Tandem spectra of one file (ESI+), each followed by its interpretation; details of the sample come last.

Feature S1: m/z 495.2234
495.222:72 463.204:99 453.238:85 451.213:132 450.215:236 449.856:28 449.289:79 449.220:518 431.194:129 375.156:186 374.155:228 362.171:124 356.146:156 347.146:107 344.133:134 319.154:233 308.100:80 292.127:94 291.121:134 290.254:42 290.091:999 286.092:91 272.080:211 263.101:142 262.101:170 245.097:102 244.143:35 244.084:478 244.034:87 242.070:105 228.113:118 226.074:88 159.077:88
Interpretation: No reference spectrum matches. Formula candidates: C26H31N4O6+ 0.09. Losses from the precursor: CH2O2 to 449.220. RT 0.9 min.

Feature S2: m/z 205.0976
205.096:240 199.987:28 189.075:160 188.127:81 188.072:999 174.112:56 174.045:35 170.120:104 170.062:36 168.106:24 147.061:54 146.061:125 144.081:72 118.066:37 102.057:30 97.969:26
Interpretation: Likely Tryptophan, NC(Cc1c[nH]c2ccccc12)C(=O)O (C11H12N2O2, [M+H]+). This scan alone may not settle the call. RT 1.4 min.
Peak assignments: 144.081 C10H10N+ | 146.061 C9H8NO+ | 188.072 C11H10NO2+ | 205.096 C11H13N2O2+ precursor
Candidates for C11H12N2O2 [M+H]+, with the chance of each: Tryptophan, NC(Cc1c[nH]c2ccccc12)C(=O)O 72% | not listed 28%

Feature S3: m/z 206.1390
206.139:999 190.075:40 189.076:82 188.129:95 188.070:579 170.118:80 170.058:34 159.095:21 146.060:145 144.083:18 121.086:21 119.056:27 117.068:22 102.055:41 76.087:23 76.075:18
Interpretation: Ion formula C9H20NO4+; adduct and structure open. RT 1.3 min.

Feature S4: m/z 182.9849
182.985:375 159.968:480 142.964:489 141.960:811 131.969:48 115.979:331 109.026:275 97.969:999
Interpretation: Reads as inorganic or metal-containing ion. RT 1.7 min.

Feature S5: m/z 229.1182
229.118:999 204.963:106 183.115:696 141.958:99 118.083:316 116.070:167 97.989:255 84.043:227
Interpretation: Ion formula C10H17N2O4+; adduct and structure open. This scan alone may not settle the call. RT 1.4 min.

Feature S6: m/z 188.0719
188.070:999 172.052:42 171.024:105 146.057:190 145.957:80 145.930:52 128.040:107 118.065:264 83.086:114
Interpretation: Best ion formula, uncertain: C11H10NO2+. RT 1.2 min.

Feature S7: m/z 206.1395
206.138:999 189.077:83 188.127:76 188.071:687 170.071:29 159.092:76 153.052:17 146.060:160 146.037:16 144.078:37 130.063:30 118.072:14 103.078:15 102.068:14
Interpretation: Ion formula C9H20NO4+; adduct and structure open. RT 1.3 min.

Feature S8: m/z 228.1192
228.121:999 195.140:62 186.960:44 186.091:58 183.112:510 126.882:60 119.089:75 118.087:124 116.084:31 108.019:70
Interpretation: Ion formula C9H19NNaO4+; adduct and structure open. Another ion of the same compound would help confirm this. RT 1.4 min.

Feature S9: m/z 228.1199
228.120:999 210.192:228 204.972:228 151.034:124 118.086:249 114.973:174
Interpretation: Ion formula C9H19NNaO4+; adduct and structure open. Another ion of the same compound would help confirm this. RT 1.6 min.

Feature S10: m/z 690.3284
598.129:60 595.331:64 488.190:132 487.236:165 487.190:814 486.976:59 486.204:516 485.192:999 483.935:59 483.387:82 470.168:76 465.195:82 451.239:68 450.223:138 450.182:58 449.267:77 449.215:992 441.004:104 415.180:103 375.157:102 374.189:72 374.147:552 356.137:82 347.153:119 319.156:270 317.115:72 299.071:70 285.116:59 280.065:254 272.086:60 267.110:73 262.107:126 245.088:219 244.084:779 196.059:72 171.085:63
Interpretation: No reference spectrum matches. Formula candidates: C39H48NO10+ 0.11. RT 1.0 min.

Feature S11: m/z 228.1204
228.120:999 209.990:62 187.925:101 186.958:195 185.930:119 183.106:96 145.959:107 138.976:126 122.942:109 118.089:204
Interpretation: Ion formula C9H19NNaO4+; adduct and structure open. Another ion of the same compound would help confirm this. RT 1.4 min.

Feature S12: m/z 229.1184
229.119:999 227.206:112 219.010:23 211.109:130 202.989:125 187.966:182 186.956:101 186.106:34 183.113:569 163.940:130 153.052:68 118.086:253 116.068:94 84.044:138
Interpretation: [M+H]+ of C10H16N2O4; a weak lead is Pyroglutamylvaline, CC(C)C(NC(=O)C1CCC(=O)N1)C(=O)O or something close to it. Likely class: Carboxylic acids and derivatives. RT 1.6 min.
Peak assignments: 84.044 C4H6NO+ | 118.086 C5H12NO2+ | 183.113 C9H15N2O2+ | 211.109 C10H15N2O3+ | 229.119 C10H17N2O4+ precursor
Candidates for C10H16N2O4 [M+H]+, with the chance of each: Pyroglutamylvaline, CC(C)C(NC(=O)C1CCC(=O)N1)C(=O)O 57% | not listed 43%

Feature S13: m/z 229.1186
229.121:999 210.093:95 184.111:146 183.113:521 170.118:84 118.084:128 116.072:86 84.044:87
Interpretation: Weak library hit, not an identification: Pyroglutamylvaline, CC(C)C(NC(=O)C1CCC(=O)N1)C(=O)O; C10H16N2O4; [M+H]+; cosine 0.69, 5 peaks. Formula candidates: C10H17N2O4+ 0.83. If right, neutral C10H16N2O4, [M+H]+. Under C10H17N2O4+: fragments: 183.113 C9H15N2O2+, 170.118 C9H16NO2+, 116.072 C5H10NO2+, 84.044 C4H6NO+. Losses from the precursor: CH2O2 to 183.113. RT 1.6 min.

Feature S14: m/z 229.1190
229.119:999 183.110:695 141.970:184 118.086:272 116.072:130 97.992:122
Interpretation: Best ion formula, uncertain: C10H17N2O4+. RT 1.5 min.

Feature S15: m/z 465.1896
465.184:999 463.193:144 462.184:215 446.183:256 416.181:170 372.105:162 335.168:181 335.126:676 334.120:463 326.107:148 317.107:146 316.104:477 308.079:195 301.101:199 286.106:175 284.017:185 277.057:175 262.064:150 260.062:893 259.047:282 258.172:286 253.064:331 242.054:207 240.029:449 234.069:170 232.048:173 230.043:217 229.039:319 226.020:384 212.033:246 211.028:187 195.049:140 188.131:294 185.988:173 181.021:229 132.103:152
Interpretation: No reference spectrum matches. Formula candidates: C22H29N2O9+ 0.09. Small ions: 132.103 C6H14NO2+. RT 0.9 min.

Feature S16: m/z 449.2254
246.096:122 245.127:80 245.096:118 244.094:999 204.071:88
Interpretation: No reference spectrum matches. Formula candidates: C27H33N2O2S+ 0.08. RT 0.9 min.

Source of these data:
Species: Homo sapiens
Mass spectrometer: maXis
Preparation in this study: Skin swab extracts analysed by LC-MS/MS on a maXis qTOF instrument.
Material: skin swab extract
Project: skin swabs
